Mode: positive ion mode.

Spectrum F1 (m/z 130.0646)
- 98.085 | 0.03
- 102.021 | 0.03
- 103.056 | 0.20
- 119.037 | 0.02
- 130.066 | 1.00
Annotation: Composition C9H8N+; not identified further. This scan alone may not settle the call. tR 0.7 min.

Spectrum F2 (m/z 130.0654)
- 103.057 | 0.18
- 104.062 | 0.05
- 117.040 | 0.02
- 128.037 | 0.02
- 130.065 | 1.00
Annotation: Composition C9H8N+; not identified further. This scan alone may not settle the call. tR 0.9 min.

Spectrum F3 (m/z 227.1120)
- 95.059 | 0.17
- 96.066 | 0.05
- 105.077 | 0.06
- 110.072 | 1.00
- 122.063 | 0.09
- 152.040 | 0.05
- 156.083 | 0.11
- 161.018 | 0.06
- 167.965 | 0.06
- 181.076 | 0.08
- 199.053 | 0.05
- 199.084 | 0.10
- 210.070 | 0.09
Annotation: C9H15N4O3+; most likely C9H14N4O3 as [M+H]+. No structure assigned. Estimated probability 0.71. tR 3.1 min.
Structure candidates for C9H14N4O3 [M+H]+, most likely first: Carnosine, NCCC(=O)NC(Cc1cnc[nH]1)C(=O)O, p=0.34 | Alanylhistidine, CC(N)C(=O)NC(Cc1cnc[nH]1)C(=O)O, p=0.10 | not listed, p=0.56
Peak assignments: 199.084: C7H11N4O3+ (C2H4 lost) | 110.072: C5H8N3+

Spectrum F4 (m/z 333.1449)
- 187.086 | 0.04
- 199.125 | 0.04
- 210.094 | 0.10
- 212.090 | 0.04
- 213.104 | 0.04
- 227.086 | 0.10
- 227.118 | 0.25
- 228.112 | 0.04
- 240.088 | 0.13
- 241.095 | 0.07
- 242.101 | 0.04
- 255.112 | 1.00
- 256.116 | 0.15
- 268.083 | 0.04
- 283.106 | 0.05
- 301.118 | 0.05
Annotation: C17H21N2O5+; most likely C17H20N2O5 as [M+H]+. No structure assigned. Estimated probability 0.88. tR 3.6 min.
Peak assignments: 301.118: C16H17N2O4+ (CH4O lost) | 283.106: C16H15N2O3+ (CH6O2 lost) | 255.112: C15H15N2O2+ (C2H6O3 lost) | 227.118: C14H15N2O+ | 212.090: C10H14NO4+

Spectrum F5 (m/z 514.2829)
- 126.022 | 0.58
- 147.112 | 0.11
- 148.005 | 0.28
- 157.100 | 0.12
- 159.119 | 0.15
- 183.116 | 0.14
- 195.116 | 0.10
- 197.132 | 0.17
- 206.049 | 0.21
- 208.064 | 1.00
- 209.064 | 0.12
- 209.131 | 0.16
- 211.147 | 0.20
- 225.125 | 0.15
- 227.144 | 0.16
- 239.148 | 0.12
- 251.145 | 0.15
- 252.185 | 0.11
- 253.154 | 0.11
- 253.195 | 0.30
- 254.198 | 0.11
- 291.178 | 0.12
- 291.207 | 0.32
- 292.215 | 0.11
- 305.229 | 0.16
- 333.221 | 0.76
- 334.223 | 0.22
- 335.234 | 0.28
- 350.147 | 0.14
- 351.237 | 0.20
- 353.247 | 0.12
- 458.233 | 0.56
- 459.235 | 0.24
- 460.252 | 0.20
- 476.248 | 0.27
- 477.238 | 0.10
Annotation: Tentatively 7-oxo-taurodeoxycholate, CC(CCC(=O)NCCS(=O)(=O)O)C1CCC2C3C(=O)CC4CC(O)CCC4(C)C3CC(O)C12C (C26H43NO7S, [M+H]+). Class: Steroids and steroid derivatives. This scan alone may not settle the call. Estimated probability 0.64. tR 3.7 min.
Structure candidates for C26H43NO7S [M+H]+, most likely first: 7-oxo-taurodeoxycholate, CC(CCC(=O)NCCS(=O)(=O)O)C1CCC2C3C(=O)CC4CC(O)CCC4(C)C3CC(O)C12C, p=0.64 | not listed, p=0.36
Peak assignments: 460.252: C26H38NO4S+ (3 H2O lost) | 353.247: C24H33O2+ | 335.234: C24H31O+ | 333.221: C24H29O+ | 253.195: C19H25+ | 251.145: C15H23OS+ | 227.144: C16H19O+ | 211.147: C16H19+ | 209.131: C16H17+ | 208.064: C7H14NO4S+ | 206.049: C7H12NO4S+ | 197.132: C15H17+ | 195.116: C15H15+ | 183.116: C14H15+ | 159.119: C9H19S+ | 157.100: C12H13+ | 148.005: C4H6NO3S+ | 126.022: C2H8NO3S+

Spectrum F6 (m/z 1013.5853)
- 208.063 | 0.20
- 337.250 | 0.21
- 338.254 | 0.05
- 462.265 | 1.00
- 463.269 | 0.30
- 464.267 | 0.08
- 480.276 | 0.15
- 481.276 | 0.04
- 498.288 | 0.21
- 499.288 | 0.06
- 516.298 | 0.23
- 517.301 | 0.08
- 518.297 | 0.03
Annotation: Ion formula probably C52H89N2O13S2+. Another ion of the same compound would help confirm this. Estimated probability 0.69. tR 4.0 min.
Peak assignments: 208.063: C7H14NO4S+

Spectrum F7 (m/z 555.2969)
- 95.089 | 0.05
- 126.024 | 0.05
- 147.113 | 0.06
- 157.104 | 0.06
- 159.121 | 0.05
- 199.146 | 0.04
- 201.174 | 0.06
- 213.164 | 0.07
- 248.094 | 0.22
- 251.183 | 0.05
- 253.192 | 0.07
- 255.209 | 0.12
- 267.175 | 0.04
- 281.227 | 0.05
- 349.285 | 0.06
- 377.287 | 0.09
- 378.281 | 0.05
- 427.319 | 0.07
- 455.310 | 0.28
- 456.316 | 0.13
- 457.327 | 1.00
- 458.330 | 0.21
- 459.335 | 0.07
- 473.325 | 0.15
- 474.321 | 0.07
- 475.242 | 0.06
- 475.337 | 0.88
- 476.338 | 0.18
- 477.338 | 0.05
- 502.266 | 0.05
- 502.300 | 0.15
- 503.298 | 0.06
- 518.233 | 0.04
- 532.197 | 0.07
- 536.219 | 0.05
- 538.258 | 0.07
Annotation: C27H48NaO8S+; most likely C27H48O8S as [M+Na]+. No structure assigned. Class: Steroids and steroid derivatives. Estimated probability 0.86. tR 4.7 min.
Peak assignments: 475.337: C27H48NaO5+ (SO3 lost) | 473.325: C27H46NaO5+ (H2O3S lost) | 457.327: C27H46NaO4+ (H2O4S lost) | 213.164: C16H21+ | 159.121: C9H19S+ | 157.104: C9H17S+

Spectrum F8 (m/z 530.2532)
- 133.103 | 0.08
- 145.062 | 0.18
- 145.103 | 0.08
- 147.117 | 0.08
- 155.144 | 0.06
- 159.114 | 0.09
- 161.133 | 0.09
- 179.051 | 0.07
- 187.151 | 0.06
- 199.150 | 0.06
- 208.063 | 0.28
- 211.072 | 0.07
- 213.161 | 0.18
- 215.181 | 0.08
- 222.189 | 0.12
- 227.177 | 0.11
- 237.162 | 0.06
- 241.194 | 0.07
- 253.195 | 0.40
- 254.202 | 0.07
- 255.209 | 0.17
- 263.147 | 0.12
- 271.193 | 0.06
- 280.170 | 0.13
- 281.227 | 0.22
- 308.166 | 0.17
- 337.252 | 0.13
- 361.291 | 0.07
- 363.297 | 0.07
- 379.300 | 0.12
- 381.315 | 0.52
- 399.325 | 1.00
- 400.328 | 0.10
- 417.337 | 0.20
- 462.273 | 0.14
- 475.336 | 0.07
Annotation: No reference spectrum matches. No formula scored well. Fragments with one fitting formula: 155.144 C10H19O+, 147.117 C11H15+. tR 4.8 min.

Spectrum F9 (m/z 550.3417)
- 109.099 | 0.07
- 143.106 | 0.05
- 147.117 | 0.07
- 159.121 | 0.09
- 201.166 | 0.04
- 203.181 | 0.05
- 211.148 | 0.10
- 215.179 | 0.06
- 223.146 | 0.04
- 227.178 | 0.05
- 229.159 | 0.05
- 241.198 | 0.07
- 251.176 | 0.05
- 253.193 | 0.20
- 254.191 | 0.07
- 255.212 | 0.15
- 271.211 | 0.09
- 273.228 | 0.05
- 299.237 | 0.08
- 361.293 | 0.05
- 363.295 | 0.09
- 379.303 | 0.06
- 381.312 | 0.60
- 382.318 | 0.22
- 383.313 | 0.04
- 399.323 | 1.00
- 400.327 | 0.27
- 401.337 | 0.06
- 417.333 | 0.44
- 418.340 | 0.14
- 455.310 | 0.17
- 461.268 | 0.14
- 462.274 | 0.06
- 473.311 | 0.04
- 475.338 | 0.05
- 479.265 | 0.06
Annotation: Composition C27H52NO8S+; not identified further. tR 4.8 min.

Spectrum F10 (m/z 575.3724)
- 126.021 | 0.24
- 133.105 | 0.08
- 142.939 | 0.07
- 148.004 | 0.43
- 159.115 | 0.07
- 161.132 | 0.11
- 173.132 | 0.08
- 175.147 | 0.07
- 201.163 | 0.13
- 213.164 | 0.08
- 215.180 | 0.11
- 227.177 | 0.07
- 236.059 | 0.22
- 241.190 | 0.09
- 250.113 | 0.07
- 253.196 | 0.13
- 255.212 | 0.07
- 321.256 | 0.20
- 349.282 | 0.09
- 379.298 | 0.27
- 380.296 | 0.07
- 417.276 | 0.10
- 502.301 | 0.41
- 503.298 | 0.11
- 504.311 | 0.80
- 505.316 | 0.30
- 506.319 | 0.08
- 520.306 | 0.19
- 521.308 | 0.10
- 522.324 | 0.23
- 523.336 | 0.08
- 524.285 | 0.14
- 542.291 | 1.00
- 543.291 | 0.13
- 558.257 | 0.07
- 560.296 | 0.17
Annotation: Composition C29H55N2O7S+; not identified further. Class: Steroids and steroid derivatives. Estimated probability 0.90. tR 4.9 min.
Peak assignments: 523.336: C25H51N2O7S+ (C4H4 lost) | 522.324: C29H48NO5S+ (2 H2O + NH3 lost) | 504.311: C29H46NO4S+ (H9NO3 lost) | 417.276: C21H41N2O4S+ | 253.196: C19H25+ | 241.190: C13H25N2O2+ | 236.059: C8H14NO5S+ | 227.177: C12H23N2O2+ | 215.180: C16H23+ | 213.164: C16H21+ | 201.163: C15H21+ | 175.147: C13H19+ | 173.132: C13H17+ | 161.132: C12H17+ | 159.115: C12H15+ | 133.105: C7H17S+ | 126.021: C2H8NO3S+

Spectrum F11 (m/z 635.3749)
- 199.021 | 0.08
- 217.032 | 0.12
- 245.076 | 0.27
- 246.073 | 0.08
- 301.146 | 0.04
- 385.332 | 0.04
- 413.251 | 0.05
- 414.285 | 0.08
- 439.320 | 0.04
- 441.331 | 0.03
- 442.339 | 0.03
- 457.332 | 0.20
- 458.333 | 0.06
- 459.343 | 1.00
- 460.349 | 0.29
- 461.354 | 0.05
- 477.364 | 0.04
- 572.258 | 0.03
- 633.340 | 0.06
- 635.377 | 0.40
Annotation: Ion formula probably C33H56NaO10+. Estimated probability 0.63. tR 5.1 min.
Peak assignments: 635.377: C33H56NaO10+ (precursor) | 459.343: C27H48NaO4+ | 439.320: C27H44NaO3+ | 301.146: C18H21O4+ | 217.032: C6H10NaO7+ | 199.021: C6H8NaO6+

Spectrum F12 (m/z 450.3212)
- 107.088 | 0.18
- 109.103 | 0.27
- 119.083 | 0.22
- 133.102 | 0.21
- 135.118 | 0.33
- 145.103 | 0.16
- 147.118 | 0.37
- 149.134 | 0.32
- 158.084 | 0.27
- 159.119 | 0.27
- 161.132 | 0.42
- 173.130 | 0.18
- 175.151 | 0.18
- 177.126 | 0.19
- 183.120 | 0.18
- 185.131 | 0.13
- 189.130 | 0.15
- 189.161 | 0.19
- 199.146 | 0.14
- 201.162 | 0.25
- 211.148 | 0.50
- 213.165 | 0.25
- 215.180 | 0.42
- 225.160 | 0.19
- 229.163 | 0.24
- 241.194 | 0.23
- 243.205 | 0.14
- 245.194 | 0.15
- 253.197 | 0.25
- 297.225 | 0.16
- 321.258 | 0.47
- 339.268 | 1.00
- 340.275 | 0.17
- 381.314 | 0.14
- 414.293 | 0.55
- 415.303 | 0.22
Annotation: Composition C26H44NO5+; not identified further. This scan alone may not settle the call. Much of the strong signal is not assigned to this ion. tR 5.1 min.

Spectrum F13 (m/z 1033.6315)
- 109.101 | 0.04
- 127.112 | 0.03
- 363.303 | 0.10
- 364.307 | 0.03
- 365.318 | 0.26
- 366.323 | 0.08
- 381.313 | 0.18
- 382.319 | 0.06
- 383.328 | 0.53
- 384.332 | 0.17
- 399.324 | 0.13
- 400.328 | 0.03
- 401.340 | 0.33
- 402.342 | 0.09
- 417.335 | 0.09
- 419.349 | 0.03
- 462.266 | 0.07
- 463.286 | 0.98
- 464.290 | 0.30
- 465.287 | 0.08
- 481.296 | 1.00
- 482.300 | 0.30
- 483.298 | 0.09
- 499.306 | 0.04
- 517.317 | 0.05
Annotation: Ion formula probably C54H97O14S2+. Estimated probability 0.83. tR 5.3 min.
Peak assignments: 417.335: C27H45O3+ | 401.340: C27H45O2+ | 399.324: C27H43O2+ | 383.328: C27H43O+ | 381.313: C27H41O+ | 365.318: C27H41+ | 363.303: C27H39+ | 109.101: C8H13+

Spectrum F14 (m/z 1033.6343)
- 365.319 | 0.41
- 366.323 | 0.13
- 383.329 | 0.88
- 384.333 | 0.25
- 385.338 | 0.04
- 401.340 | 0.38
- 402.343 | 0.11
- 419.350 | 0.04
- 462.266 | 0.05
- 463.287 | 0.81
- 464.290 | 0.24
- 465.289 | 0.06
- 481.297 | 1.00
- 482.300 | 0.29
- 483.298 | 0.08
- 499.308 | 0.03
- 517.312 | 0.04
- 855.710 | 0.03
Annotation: Ion formula probably C54H97O14S2+. Estimated probability 0.57. tR 5.3 min.
Peak assignments: 401.340: C27H45O2+ | 383.329: C27H43O+ | 365.319: C27H41+

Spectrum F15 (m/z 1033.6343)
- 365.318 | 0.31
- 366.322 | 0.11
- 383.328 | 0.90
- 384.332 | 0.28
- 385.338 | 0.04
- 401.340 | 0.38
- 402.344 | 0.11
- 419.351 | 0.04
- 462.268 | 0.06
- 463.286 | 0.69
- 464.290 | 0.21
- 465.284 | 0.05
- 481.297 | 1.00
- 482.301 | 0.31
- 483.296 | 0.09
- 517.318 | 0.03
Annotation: Ion formula probably C54H97O14S2+. Estimated probability 0.57. tR 5.3 min.
Peak assignments: 401.340: C27H45O2+ | 383.328: C27H43O+ | 365.318: C27H41+

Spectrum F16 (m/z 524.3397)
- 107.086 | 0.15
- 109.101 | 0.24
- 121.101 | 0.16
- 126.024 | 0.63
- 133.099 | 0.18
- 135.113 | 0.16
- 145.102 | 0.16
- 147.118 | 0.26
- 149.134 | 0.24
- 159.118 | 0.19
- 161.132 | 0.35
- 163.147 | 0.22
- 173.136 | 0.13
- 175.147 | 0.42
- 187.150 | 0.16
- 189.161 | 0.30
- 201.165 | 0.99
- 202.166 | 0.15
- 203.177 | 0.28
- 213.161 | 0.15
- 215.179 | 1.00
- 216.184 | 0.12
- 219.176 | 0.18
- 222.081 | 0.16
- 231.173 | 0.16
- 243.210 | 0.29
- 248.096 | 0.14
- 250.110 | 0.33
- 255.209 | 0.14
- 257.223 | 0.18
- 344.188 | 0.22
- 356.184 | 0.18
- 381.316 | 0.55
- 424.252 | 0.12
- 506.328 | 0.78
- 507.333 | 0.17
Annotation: [M+H-H2O]+ of C29H51NO6S; a weak lead is 3alpha,7alpha-dihydroxy-5beta-cholestan-26-oyl taurine, CC(CCCC(C)C1CCC2C3C(O)CC4CC(O)CCC4(C)C3CCC12C)C(=O)NCCS(=O)(=O)O or something close to it. Estimated probability 0.51. tR 5.3 min.
Structure candidates for C29H51NO6S [M+H-H2O]+, most likely first: 3alpha,7alpha-dihydroxy-5beta-cholestan-26-oyl taurine, CC(CCCC(C)C1CCC2C3C(O)CC4CC(O)CCC4(C)C3CCC12C)C(=O)NCCS(=O)(=O)O, p=0.41 | not listed, p=0.59
Peak assignments: 506.328: C29H48NO4S+ (H2O lost) | 424.252: C23H38NO4S+ | 344.188: C17H30NO4S+ | 255.209: C19H27+ | 250.110: C10H20NO4S+ | 248.096: C10H18NO4S+ | 243.210: C18H27+ | 231.173: C16H23O+ | 222.081: C8H16NO4S+ | 215.179: C16H23+ | 201.165: C15H21+ | 187.150: C11H23S+ | 175.147: C13H19+ | 173.136: C10H21S+ | 163.147: C12H19+ | 161.132: C12H17+ | 159.118: C12H15+ | 145.102: C11H13+ | 121.101: C9H13+ | 109.101: C8H13+ | 107.086: C8H11+

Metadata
Source given for the study: animalia
MS platform: maXis
Preparation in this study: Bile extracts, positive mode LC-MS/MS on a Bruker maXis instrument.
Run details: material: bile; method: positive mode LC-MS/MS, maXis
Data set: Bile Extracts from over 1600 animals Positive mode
Tags: Bile Acids, Animals, Bile Salts
